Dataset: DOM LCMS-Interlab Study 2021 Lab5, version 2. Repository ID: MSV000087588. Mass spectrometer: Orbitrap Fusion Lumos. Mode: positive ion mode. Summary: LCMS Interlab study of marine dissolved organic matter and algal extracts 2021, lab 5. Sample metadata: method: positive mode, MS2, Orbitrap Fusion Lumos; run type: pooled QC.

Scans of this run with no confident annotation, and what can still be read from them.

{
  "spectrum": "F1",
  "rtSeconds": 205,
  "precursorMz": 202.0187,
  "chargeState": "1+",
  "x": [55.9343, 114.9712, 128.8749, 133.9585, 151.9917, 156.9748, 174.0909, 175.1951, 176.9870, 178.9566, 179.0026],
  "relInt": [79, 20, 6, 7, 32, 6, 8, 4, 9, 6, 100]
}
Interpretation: Probably not a sample metabolite as such: iron adduct ion, FeC9H10N2+. Confidence 0.54.

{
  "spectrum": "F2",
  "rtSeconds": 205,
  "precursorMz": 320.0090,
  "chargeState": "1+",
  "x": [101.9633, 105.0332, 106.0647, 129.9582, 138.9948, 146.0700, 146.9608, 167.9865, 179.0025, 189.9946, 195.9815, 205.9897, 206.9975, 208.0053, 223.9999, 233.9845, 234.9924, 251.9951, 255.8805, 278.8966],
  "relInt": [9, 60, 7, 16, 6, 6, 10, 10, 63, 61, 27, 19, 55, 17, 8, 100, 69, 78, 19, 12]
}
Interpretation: Probably not a sample metabolite as such: iron adduct ion, FeC12H12N2O5+. Confidence 0.77.

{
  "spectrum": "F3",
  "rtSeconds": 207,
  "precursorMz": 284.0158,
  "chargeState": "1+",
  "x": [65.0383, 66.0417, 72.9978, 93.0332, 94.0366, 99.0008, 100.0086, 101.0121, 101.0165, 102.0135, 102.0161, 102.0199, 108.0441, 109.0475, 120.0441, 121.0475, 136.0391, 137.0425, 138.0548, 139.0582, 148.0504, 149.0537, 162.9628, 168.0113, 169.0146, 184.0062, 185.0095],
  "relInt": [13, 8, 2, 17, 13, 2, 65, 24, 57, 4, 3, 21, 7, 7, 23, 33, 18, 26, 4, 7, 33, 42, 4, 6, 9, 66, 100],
  "assignment": ["C5H5+", "", "", "C6H5O+ (C4H5N3O2S2 lost)", "", "", "", "", "C3H5N2S+ (C7H5NO3S lost)", "", "", "", "C6H6NO+ (C4H4N2O2S2 lost)", "", "C7H6NO+ (C3H4N2O2S2 lost)", "", "C7H6NO2+ (C3H4N2OS2 lost)", "C8H9S+ (C2HN3O3S lost)", "C7H8NO2+ (C3H2N2OS2 lost)", "", "C7H6N3O+ (C3H4O2S2 lost)", "", "C3H3N2O2S2+ (C7H7NO lost)", "C7H6NO2S+ (C3H4N2OS lost)", "C8H9S2+ (C2HN3O3 lost)", "C7H6NO3S+ (C3H4N2S lost)", "C8H9OS2+ (C2HN3O2 lost)"]
}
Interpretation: Tentatively N-[4-(1,3-thiazol-2-ylsulfamoyl)phenyl]formamide, O=CNc1ccc(S(=O)(=O)Nc2nccs2)cc1 (C10H9N3O3S2, [M+H]+). Class: Benzene and substituted derivatives. Confidence 0.66.
Chance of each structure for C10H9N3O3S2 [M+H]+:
N-[4-(1,3-thiazol-2-ylsulfamoyl)phenyl]formamide, O=CNc1ccc(S(=O)(=O)Nc2nccs2)cc1: 66%
not listed: 34%
